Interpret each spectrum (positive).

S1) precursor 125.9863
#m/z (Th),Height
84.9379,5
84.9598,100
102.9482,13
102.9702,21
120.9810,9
Reads as inorganic or metal-containing ion. RT = 102 s

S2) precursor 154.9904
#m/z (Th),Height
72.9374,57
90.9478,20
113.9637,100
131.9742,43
Reads as inorganic or metal-containing ion. RT = 101 s

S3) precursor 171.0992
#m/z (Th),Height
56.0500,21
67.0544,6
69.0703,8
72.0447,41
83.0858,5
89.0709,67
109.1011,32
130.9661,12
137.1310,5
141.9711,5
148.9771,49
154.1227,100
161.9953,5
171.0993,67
Not annotated. RT = 99 s

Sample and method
Source: Mus musculus
Mass spectrometer: Q Exactive
Sample: latitude and longitude as deposited: 40.10 N, 107.25 W; strain: C57BL/6N; treatment: vehicle (borate-buffered saline); material: blood plasma; setting: chronic disruption of rhythms; method: C18 reverse phase, positive mode, Q Exactive; time: day 64; social defeat: yes
Title: ONR Primary - plasma
